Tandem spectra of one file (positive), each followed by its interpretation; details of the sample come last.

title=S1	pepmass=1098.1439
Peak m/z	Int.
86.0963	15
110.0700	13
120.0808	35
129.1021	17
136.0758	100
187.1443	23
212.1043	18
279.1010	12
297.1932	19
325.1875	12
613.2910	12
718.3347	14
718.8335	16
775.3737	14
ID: By mass alone: 136.0758 C8H10NO+, 120.0808 C8H10N+, 86.0963 C5H12N+. Commonly read as 136.0758 (tyrosine immonium), 120.0808 (phenylalanine immonium), though other structures fit. tR 4.8 min.

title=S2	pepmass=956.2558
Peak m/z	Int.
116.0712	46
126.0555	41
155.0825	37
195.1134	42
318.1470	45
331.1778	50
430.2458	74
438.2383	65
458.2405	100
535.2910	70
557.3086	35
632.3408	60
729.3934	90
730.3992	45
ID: By mass alone: 126.0555 C6H8NO2+, 116.0712 C5H10NO2+. tR 4.3 min.

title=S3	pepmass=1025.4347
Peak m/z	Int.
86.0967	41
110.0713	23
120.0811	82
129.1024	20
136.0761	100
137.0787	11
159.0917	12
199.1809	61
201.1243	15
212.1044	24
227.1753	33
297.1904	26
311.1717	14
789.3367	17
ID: By mass alone: 159.0917 C10H11N2+, 136.0761 C8H10NO+, 129.1024 C6H13N2O+, 120.0811 C8H10N+, 110.0713 C5H8N3+, 86.0967 C5H12N+. Commonly read as 136.0761 (tyrosine immonium), 120.0811 (phenylalanine immonium), 110.0713 (histidine immonium), though other structures fit. tR 4.9 min.

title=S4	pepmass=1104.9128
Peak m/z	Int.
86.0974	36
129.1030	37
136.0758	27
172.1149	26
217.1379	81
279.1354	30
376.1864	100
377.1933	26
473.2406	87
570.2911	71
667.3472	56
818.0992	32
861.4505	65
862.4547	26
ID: By mass alone: 136.0758 C8H10NO+, 129.1030 C6H13N2O+. Commonly read as 136.0758 (tyrosine immonium), though other structures fit. tR 4.3 min.

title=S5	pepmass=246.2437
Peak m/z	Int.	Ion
70.0650	10
83.0601	3
88.0752	14
102.0904	3
106.0857	15
110.0719	4
202.2160	4	C12H28NO+ loss of C2H4O
228.2337	15
229.2369	5
246.2426	100	C14H32NO2+ precursor
ID: Ion formula C14H32NO2+; adduct and structure open. (p = 1.00). tR 4.6 min.

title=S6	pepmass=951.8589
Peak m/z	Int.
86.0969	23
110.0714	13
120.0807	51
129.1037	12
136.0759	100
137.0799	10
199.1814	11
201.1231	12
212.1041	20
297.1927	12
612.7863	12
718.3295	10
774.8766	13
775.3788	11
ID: By mass alone: 136.0759 C8H10NO+, 120.0807 C8H10N+, 110.0714 C5H8N3+, 86.0969 C5H12N+. Commonly read as 136.0759 (tyrosine immonium), 120.0807 (phenylalanine immonium), 86.0969 (leucine or isoleucine immonium), though other structures fit. tR 4.7 min.

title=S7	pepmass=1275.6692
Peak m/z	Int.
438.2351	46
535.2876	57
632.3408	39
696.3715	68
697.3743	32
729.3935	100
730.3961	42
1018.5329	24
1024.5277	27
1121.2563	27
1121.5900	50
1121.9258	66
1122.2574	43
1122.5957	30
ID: Unknown. tR 4.6 min.

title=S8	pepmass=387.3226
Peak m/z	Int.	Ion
70.0644	30	C4H8N+
97.1045	5
113.0727	8
115.0864	100	C5H11N2O+
116.0710	51	C5H10NO2+
141.0684	11
237.2228	8
296.2934	6
333.2897	5	C21H37N2O+ loss of 3 H2O
351.3048	8
352.2844	7	C21H38NO3+ loss of H2O + NH3
369.3136	8
370.2979	12
385.3111	6
ID: [M+H]+ of C21H42N2O4; a weak lead is 3-hydroxyhexadecanoyl ornithine, CCCCCCCCCCCCCC(O)CC(=O)NC(CCCN)C(=O)O or something close to it. Class: Carboxylic acids and derivatives. A better scan would help confirm this. (p = 0.52). tR 5.7 min.
Candidates for C21H42N2O4 [M+H]+, with the chance of each: 3-hydroxyhexadecanoyl ornithine, CCCCCCCCCCCCCC(O)CC(=O)NC(CCCN)C(=O)O 23%; none of these 77%

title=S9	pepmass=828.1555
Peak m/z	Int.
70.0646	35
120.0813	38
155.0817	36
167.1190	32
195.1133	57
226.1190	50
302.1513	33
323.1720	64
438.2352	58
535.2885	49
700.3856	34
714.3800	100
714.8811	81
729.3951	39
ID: By mass alone: 155.0817 C7H11N2O2+, 120.0813 C8H10N+, 70.0646 C4H8N+. Commonly read as 120.0813 (phenylalanine immonium), 70.0646 (proline immonium), though other structures fit. tR 4.5 min.

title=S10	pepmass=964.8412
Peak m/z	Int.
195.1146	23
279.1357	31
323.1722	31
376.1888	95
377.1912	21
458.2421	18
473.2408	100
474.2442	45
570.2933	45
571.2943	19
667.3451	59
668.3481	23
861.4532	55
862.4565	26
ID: Not annotated. tR 4.3 min.

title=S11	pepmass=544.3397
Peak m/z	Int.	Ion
86.0958	9	C5H12N+
104.1074	32	C5H14NO+
105.1087	4
124.9989	7
146.9825	7
184.0741	100	C5H15NO4P+
185.0768	6
258.1118	2
337.2729	6	C21H37O3+
483.2492	41
484.2556	8
526.3297	3
542.3221	6
544.3382	13	C28H51NO7P+ precursor
ID: Likely the lipid LPC 20:4 (C28H50NO7P, [M+H]+). (p = 0.73). tR 6.4 min.

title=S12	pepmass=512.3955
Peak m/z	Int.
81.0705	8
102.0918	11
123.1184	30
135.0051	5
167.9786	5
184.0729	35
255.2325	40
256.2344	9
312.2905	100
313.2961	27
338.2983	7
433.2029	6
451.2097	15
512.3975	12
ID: By mass alone: 102.0918 C5H12NO+, 81.0705 C6H9+. tR 6.7 min.

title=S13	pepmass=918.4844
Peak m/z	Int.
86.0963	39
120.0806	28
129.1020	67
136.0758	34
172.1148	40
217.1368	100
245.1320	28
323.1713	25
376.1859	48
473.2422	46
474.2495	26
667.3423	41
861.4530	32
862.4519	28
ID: By mass alone: 136.0758 C8H10NO+, 120.0806 C8H10N+, 86.0963 C5H12N+. Commonly read as 136.0758 (tyrosine immonium), 120.0806 (phenylalanine immonium), 86.0963 (leucine or isoleucine immonium), though other structures fit. tR 4.5 min.

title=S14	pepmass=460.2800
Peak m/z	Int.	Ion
120.9657	10
145.9979	5	C2H6NNaO3P+
154.9402	3
176.9926	44	C3H7NaO5P+
177.9953	2
195.0066	2
252.9163	2
337.2709	5	C19H38NaO3+
399.2276	10	C19H37NaO5P+ loss of C2H7NO
417.2371	100	C19H39NaO6P+ loss of C2H5N
418.2407	24
419.2501	4
434.2151	2
460.2767	5	C21H44NNaO6P+ precursor
ID: A weak lead: LPE O-16:1, C21H44NO6P, [M+Na]+. (p = 0.54). tR 6.7 min.

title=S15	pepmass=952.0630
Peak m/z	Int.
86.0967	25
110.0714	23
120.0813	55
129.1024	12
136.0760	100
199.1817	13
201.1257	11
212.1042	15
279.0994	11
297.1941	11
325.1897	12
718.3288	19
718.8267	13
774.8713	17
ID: By mass alone: 136.0760 C8H10NO+, 129.1024 C6H13N2O+, 120.0813 C8H10N+, 110.0714 C5H8N3+, 86.0967 C5H12N+. Commonly read as 136.0760 (tyrosine immonium), 120.0813 (phenylalanine immonium), 110.0714 (histidine immonium), though other structures fit. tR 4.7 min.

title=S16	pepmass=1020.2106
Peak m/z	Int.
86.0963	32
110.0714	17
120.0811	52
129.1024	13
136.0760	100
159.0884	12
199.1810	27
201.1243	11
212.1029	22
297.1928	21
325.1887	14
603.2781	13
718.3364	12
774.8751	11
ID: By mass alone: 136.0760 C8H10NO+, 129.1024 C6H13N2O+, 120.0811 C8H10N+, 110.0714 C5H8N3+, 86.0963 C5H12N+. Commonly read as 136.0760 (tyrosine immonium), 120.0811 (phenylalanine immonium), 110.0714 (histidine immonium), though other structures fit. tR 4.7 min.

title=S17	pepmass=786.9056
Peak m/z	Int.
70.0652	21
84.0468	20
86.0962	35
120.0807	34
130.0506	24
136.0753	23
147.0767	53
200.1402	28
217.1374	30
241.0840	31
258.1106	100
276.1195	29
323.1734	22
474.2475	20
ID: By mass alone: 147.0767 C5H11N2O3+, 130.0506 C5H8NO3+, 120.0807 C8H10N+, 86.0962 C5H12N+, 70.0652 C4H8N+. Commonly read as 120.0807 (phenylalanine immonium), 86.0962 (leucine or isoleucine immonium), 70.0652 (proline immonium), though other structures fit. tR 4.4 min.

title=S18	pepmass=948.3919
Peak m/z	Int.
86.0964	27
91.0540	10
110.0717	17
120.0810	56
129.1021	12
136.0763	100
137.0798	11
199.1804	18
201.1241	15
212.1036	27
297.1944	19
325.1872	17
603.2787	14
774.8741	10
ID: By mass alone: 136.0763 C8H10NO+, 120.0810 C8H10N+, 91.0540 C7H7+, 86.0964 C5H12N+. Commonly read as 136.0763 (tyrosine immonium), 120.0810 (phenylalanine immonium), 86.0964 (leucine or isoleucine immonium), though other structures fit. tR 4.8 min.

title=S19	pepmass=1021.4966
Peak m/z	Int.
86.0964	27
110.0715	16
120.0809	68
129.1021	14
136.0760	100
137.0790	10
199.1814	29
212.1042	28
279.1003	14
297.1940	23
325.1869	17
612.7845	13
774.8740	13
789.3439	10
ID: By mass alone: 136.0760 C8H10NO+, 120.0809 C8H10N+, 110.0715 C5H8N3+, 86.0964 C5H12N+. Commonly read as 136.0760 (tyrosine immonium), 120.0809 (phenylalanine immonium), 110.0715 (histidine immonium), though other structures fit. tR 4.8 min.

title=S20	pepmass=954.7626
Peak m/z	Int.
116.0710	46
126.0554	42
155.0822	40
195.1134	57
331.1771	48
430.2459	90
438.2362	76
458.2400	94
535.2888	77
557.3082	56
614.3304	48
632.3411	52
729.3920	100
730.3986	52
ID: By mass alone: 126.0554 C6H8NO2+, 116.0710 C5H10NO2+. tR 4.3 min.

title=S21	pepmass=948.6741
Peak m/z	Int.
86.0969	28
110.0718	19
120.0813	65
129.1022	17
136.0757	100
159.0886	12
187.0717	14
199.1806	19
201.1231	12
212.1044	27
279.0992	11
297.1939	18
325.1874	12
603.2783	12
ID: By mass alone: 136.0757 C8H10NO+, 129.1022 C6H13N2O+, 120.0813 C8H10N+, 86.0969 C5H12N+. Commonly read as 136.0757 (tyrosine immonium), 120.0813 (phenylalanine immonium), 86.0969 (leucine or isoleucine immonium), though other structures fit. tR 4.8 min.

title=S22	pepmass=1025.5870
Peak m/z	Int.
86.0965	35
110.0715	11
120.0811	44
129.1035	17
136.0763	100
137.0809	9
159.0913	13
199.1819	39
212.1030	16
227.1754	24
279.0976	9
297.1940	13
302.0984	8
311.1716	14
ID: By mass alone: 159.0913 C10H11N2+, 136.0763 C8H10NO+, 120.0811 C8H10N+, 110.0715 C5H8N3+, 86.0965 C5H12N+. Commonly read as 136.0763 (tyrosine immonium), 120.0811 (phenylalanine immonium), 86.0965 (leucine or isoleucine immonium), though other structures fit. tR 5.0 min.

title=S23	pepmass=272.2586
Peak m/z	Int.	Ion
70.0617	4
85.1008	4
86.0597	6	C4H8NO+
100.0762	11	C5H10NO+
102.0926	4
110.0713	5
254.2485	100	C16H32NO+ loss of H2O
255.2522	16
256.2663	9
272.2592	13	C16H34NO2+ precursor
ID: C16H34NO2+; most likely C16H33NO2 as [M+H]+. No structure assigned. (p = 0.80). tR 5.4 min.
Candidates for C16H33NO2 [M+H]+, with the chance of each: CCCCCCCCCCCCN1CCOC(O)C1 (in silico) 11%; none of these 89%

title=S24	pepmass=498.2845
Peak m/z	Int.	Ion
88.0389	9	C3H6NO2+
98.9845	9	H4O4P+
106.0504	4	C3H8NO3+
140.0712	3
155.0108	19	C3H8O5P+
173.0219	7	C3H10O6P+
184.0728	5	C5H15NO4P+
239.2391	6
280.2658	2
296.2949	3
313.2746	100	C19H37O3+
314.2776	17
326.2690	11	C19H36NO3+
327.2740	5
ID: Likely the lipid LPS 16:0 (C22H44NO9P, [M+H]+). (p = 0.76). tR 6.4 min.

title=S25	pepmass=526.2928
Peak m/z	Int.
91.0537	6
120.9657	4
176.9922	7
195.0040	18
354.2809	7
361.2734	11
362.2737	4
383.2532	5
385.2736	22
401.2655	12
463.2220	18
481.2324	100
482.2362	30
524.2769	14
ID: Ion formula C27H45NO7P+; adduct and structure open. A better scan would help confirm this. tR 6.3 min.

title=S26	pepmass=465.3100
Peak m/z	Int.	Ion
86.0951	10
104.1077	34	C5H14NO+
124.9990	8
184.0743	100	C5H15NO4P+
258.1125	5
264.2693	12	C18H34N+
306.2785	16	C20H36NO+
307.2832	13
450.3010	8
ID: Ion formula probably C22H46N2O6P+. (p = 0.70). tR 6.0 min.

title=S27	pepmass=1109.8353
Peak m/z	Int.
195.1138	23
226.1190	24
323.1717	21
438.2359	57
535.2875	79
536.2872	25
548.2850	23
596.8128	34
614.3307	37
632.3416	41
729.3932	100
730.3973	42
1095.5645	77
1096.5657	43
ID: No confident match or formula. tR 4.4 min.

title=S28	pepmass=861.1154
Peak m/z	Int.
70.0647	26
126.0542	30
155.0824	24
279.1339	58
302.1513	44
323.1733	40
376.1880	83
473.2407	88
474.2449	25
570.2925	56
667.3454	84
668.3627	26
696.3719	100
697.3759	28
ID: By mass alone: 70.0647 C4H8N+. Commonly read as 70.0647 (proline immonium), though other structures fit. tR 4.5 min.

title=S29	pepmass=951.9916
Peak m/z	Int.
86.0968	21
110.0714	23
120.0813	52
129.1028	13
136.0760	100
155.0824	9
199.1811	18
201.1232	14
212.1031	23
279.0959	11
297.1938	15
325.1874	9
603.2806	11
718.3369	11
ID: By mass alone: 136.0760 C8H10NO+, 129.1028 C6H13N2O+, 120.0813 C8H10N+, 110.0714 C5H8N3+, 86.0968 C5H12N+. Commonly read as 136.0760 (tyrosine immonium), 120.0813 (phenylalanine immonium), 110.0714 (histidine immonium), though other structures fit. tR 4.7 min.

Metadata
Organism: Homo sapiens
Acquired on: maXis
Preparation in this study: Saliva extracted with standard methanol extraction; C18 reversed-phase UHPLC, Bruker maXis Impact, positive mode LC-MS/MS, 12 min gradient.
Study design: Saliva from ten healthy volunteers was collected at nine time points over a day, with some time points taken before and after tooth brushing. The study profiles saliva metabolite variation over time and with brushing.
Time: time point 5
Material: saliva
Extract: methanol
Study: SEED - Saliva Metabolomics
Keywords: SEED, Saliva
